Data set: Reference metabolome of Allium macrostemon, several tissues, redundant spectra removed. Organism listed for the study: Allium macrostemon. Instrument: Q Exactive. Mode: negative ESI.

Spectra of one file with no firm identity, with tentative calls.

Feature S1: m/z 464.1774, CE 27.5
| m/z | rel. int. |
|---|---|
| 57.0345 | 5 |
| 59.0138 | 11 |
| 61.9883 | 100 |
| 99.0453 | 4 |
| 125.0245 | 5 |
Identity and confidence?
Small ions: 59.0138 C2H3O2-, 57.0345 C3H5O-. No formula scored well. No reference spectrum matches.

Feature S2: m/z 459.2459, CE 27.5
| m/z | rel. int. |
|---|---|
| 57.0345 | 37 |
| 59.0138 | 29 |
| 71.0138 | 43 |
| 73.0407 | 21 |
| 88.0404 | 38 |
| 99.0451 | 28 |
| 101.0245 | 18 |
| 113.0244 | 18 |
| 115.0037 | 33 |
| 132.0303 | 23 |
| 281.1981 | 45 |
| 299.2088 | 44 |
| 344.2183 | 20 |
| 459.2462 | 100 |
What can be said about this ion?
Best ion formula, uncertain: C20H35N4O8-. Estimated probability 0.51.

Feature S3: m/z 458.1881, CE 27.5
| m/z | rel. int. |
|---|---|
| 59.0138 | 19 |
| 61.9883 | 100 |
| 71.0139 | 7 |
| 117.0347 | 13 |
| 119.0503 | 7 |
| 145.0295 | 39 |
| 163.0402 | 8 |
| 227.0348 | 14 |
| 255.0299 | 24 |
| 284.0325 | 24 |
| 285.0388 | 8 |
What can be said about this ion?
Small ions: 71.0139 C3H3O2-, 59.0138 C2H3O2-. Ranked ion formulas (unconfirmed): C21H34NO6P2- (83% of fragment height). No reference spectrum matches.

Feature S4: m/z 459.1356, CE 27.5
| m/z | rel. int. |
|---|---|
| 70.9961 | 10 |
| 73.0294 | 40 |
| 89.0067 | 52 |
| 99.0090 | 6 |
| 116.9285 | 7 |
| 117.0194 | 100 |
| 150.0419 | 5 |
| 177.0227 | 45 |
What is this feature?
Small ions: 117.0194 C4H5O4-, 99.0090 C4H3O3-, 73.0294 C3H5O2-. No formula scored well. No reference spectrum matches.

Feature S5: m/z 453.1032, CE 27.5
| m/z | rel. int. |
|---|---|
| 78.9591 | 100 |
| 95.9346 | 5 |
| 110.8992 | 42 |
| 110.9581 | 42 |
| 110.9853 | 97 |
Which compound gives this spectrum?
Ion C13H26O15P-, likely [M-H]- of C13H27O15P; structure open. Estimated probability 0.78.

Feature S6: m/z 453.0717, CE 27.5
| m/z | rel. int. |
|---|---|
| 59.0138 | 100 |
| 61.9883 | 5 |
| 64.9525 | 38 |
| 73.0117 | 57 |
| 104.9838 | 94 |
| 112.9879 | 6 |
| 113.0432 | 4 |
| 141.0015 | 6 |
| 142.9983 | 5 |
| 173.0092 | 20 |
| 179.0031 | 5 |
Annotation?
Small ions: 173.0092 C6H5O6-, 59.0138 C2H3O2-. Ranked ion formulas (unconfirmed): C20H22ClN2O4S2- (72% of fragment height). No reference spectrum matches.

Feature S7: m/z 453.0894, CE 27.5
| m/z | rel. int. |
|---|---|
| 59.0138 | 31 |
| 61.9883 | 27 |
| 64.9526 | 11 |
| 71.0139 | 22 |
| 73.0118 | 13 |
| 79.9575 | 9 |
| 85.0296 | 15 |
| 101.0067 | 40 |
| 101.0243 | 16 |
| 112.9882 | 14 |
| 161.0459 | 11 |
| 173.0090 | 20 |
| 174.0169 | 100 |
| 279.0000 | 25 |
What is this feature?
Small ions: 161.0459 C6H9O5-, 101.0243 C4H5O3-, 85.0296 C4H5O2-, 71.0139 C3H3O2-, 59.0138 C2H3O2-. Ranked ion formulas (unconfirmed): C20H22ClN2O6S- (89% of fragment height). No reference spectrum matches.

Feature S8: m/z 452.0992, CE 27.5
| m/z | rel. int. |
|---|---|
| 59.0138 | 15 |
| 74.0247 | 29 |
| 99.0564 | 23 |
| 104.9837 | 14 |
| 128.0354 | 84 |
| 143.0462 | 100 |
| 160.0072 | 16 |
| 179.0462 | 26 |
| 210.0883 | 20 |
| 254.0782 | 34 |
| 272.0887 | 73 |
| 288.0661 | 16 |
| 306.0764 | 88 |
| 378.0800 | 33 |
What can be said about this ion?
Small ions: 143.0462 C5H7N2O3-, 128.0354 C5H6NO3-, 99.0564 C4H7N2O-, 74.0247 C2H4NO2-, 59.0138 C2H3O2-. No formula scored well. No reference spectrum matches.

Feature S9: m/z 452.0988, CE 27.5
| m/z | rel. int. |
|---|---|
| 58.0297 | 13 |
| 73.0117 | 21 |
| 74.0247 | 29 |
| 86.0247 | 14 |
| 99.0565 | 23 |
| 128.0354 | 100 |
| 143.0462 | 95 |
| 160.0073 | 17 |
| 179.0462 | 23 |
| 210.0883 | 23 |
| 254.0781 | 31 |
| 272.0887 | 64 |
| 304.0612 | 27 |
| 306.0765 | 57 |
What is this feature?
Small ions: 143.0462 C5H7N2O3-, 128.0354 C5H6NO3-, 99.0565 C4H7N2O-, 86.0247 C3H4NO2-, 74.0247 C2H4NO2-, 58.0297 C2H4NO-. No formula scored well. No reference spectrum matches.

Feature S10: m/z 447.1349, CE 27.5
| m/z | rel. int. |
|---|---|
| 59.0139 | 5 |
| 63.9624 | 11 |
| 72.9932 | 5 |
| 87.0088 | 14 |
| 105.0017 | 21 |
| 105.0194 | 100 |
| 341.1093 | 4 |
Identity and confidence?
Small ions: 105.0194 C3H5O4-, 87.0088 C3H3O3-. No formula scored well. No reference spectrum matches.

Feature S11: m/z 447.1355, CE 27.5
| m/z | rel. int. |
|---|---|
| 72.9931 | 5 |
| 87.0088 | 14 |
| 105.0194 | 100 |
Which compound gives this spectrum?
Small ions: 105.0194 C3H5O4-, 87.0088 C3H3O3-. No formula scored well. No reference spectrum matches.

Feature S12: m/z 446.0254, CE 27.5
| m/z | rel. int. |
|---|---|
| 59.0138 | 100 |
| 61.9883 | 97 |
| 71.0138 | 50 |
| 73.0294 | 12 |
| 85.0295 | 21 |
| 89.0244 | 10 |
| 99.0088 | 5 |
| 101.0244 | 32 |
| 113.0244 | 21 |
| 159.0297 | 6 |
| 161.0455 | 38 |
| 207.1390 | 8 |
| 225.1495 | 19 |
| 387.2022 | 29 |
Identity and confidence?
Small ions: 161.0455 C6H9O5-, 113.0244 C5H5O3-, 101.0244 C4H5O3-, 89.0244 C3H5O3-, 85.0295 C4H5O2-, 73.0294 C3H5O2-, 71.0138 C3H3O2-, 59.0138 C2H3O2-. No formula scored well. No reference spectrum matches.

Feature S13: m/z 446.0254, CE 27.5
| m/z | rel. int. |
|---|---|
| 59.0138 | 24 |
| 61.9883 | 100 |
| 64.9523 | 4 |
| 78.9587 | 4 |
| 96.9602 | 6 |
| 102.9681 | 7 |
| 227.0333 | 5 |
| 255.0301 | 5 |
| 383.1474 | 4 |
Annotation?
Small ions: 59.0138 C2H3O2-. Ranked ion formulas (unconfirmed): C15H17N3O7PS2- (77% of fragment height); C16H17ClN3O6S2- (71% of fragment height). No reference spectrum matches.

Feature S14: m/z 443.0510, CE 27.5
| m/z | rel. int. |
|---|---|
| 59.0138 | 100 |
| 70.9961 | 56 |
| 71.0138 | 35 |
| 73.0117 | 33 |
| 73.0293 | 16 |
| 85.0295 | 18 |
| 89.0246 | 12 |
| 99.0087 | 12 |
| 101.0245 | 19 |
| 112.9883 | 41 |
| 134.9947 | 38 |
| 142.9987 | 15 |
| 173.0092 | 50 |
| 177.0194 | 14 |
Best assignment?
Small ions: 173.0092 C6H5O6-, 142.9987 C5H3O5-, 101.0245 C4H5O3-, 99.0087 C4H3O3-, 85.0295 C4H5O2-, 73.0293 C3H5O2-, 71.0138 C3H3O2-, 59.0138 C2H3O2-. No formula scored well. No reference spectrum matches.

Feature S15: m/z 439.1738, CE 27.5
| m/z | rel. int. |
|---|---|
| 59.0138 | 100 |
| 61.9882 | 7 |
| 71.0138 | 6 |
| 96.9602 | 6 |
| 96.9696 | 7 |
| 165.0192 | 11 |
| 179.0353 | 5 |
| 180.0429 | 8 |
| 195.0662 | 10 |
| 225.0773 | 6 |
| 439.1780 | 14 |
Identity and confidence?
Small ions: 165.0192 C8H5O4-, 71.0138 C3H3O2-, 59.0138 C2H3O2-. No formula scored well. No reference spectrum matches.

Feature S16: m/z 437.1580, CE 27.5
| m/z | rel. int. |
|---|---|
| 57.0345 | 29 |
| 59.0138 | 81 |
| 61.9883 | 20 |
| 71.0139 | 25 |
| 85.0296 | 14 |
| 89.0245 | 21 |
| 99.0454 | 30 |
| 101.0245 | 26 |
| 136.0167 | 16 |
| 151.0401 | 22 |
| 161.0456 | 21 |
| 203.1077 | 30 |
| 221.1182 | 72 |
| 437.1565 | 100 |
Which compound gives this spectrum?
Best ion formula, uncertain: C19H30ClO9-. Estimated probability 0.77.

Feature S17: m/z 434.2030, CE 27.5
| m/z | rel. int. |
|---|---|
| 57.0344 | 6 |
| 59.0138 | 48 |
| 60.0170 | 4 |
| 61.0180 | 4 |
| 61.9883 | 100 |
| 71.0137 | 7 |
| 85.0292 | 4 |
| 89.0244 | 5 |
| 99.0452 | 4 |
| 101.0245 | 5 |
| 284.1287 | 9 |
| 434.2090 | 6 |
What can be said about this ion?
Small ions: 71.0137 C3H3O2-, 59.0138 C2H3O2-, 57.0344 C3H5O-. Ranked ion formulas (unconfirmed): C19H32NO10- (67% of fragment height). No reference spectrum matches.

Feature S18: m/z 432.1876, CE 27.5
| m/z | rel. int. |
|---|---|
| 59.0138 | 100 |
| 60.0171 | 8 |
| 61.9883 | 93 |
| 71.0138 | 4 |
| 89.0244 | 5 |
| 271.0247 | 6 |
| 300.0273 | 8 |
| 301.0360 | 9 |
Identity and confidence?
Best ion formula, uncertain: C19H30NO10-. Estimated probability 0.78.

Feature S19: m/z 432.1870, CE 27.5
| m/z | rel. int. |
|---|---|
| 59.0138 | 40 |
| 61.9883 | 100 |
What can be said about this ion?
Best ion formula, uncertain: C19H30NO10-. Estimated probability 0.78.

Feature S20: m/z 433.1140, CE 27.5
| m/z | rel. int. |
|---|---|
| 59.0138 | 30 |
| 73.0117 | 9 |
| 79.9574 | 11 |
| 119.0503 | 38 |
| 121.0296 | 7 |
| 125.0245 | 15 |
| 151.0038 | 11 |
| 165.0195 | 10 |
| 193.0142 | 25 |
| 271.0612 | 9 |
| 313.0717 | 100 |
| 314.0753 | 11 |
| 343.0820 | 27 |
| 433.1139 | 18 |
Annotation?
[M-H]- of C21H22O10; probably 8-C-Glucosylnaringenin, O=C1CC(c2ccc(O)cc2)Oc2c1c(O)cc(O)c2C1OC(CO)C(O)C(O)C1O or a near isomer. Likely class: Flavonoids. Estimated probability 0.85.
Ranked candidates for C21H22O10 [M-H]-: 0.17 Hemiphloin, O=C1CC(c2ccc(O)cc2)Oc2cc(O)c(C3OC(CO)C(O)C(O)C3O)c(O)c21 | 0.13 8-C-Glucosylnaringenin, O=C1CC(c2ccc(O)cc2)Oc2c1c(O)cc(O)c2C1OC(CO)C(O)C(O)C1O | 0.70 not listed

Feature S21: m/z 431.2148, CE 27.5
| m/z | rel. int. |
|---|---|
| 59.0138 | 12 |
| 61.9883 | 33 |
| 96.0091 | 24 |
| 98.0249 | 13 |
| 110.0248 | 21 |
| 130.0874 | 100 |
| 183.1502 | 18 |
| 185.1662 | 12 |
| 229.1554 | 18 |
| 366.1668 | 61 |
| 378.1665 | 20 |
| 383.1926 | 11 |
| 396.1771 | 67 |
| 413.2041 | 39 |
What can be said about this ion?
Neutral losses: H2O to 413.2041, H2O + NH3 to 396.1771. Best ion formula, uncertain: C18H31N4O8-. Estimated probability 0.78.

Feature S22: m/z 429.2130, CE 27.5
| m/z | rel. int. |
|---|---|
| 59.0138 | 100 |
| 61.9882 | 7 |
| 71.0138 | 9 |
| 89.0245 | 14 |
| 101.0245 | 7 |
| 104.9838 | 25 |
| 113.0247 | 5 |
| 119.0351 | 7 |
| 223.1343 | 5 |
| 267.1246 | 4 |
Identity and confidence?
Ion C21H33O9-, likely [M-H]- of C21H34O9; structure open. Estimated probability 0.72.

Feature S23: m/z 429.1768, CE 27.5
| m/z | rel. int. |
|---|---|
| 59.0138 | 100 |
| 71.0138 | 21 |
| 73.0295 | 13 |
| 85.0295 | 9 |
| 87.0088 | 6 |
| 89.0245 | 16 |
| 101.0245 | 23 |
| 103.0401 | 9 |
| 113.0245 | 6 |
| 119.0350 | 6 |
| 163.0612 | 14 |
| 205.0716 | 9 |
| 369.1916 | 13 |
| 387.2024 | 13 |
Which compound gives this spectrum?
[M-H]- of C20H30O10; probably 2-Phenylethyl D-rutinoside, CC1OC(OCC2OC(OCCc3ccccc3)C(O)C(O)C2O)C(O)C(O)C1O or a near isomer. Likely class: Organooxygen compounds. Estimated probability 0.80.
Ranked candidates for C20H30O10 [M-H]-: 0.36 2-Phenylethyl D-rutinoside, CC1OC(OCC2OC(OCCc3ccccc3)C(O)C(O)C2O)C(O)C(O)C1O | 0.64 not listed

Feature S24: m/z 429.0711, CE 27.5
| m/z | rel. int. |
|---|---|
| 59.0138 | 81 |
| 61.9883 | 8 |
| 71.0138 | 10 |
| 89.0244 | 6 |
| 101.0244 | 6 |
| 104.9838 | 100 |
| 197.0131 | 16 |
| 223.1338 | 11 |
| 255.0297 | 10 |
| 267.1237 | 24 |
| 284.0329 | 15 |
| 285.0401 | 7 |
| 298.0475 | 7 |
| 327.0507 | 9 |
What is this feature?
Small ions: 101.0244 C4H5O3-, 89.0244 C3H5O3-, 71.0138 C3H3O2-, 59.0138 C2H3O2-. No formula scored well. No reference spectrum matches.

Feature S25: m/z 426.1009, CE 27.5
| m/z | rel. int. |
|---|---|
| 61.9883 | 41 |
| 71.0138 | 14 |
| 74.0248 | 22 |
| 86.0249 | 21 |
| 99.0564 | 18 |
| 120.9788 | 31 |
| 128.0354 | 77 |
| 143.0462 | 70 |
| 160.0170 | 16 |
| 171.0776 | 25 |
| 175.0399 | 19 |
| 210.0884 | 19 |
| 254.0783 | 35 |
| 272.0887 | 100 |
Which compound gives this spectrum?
Small ions: 171.0776 C7H11N2O3-, 143.0462 C5H7N2O3-, 128.0354 C5H6NO3-, 99.0564 C4H7N2O-, 86.0249 C3H4NO2-, 74.0248 C2H4NO2-, 71.0138 C3H3O2-. Ranked ion formulas (unconfirmed): C14H24N3O8S2- (100% of fragment height); C17H21ClN5O4S- (91% of fragment height). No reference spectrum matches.

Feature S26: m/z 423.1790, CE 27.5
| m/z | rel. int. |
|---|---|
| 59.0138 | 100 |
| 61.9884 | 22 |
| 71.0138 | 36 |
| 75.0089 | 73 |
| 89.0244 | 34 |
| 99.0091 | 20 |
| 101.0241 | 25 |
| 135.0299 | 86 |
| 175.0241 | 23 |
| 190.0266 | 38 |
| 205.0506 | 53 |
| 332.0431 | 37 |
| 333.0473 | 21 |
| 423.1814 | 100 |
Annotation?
Small ions: 101.0241 C4H5O3-, 99.0091 C4H3O3-, 89.0244 C3H5O3-, 75.0089 C2H3O3-, 71.0138 C3H3O2-, 59.0138 C2H3O2-. No formula scored well. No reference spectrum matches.

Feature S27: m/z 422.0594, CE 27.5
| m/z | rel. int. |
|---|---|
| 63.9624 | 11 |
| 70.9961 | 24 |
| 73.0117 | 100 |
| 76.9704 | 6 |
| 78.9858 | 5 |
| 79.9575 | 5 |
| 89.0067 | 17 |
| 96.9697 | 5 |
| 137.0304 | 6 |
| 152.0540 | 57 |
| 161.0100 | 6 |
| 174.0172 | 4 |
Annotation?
Ranked ion formulas (unconfirmed): C15H20NO9S2- (91% of fragment height). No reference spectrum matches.

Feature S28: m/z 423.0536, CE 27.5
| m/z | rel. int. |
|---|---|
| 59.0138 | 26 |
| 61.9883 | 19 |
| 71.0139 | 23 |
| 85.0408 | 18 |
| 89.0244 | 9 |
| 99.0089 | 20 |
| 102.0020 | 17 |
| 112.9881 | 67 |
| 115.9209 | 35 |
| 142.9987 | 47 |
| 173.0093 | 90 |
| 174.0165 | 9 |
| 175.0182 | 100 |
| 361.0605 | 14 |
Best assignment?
Small ions: 173.0093 C6H5O6-, 142.9987 C5H3O5-, 99.0089 C4H3O3-, 89.0244 C3H5O3-, 85.0408 C3H5N2O-, 71.0139 C3H3O2-, 59.0138 C2H3O2-. Ranked ion formulas (unconfirmed): C14H19N2O9S2- (82% of fragment height). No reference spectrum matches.

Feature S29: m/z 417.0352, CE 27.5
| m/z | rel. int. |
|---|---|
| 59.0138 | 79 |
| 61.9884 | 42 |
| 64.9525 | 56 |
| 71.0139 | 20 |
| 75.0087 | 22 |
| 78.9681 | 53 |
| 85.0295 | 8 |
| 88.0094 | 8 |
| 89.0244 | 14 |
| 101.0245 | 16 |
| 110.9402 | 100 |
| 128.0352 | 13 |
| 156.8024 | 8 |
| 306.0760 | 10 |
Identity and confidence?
Small ions: 128.0352 C5H6NO3-, 101.0245 C4H5O3-, 89.0244 C3H5O3-, 85.0295 C4H5O2-, 75.0087 C2H3O3-, 71.0139 C3H3O2-, 59.0138 C2H3O2-. No formula scored well. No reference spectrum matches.
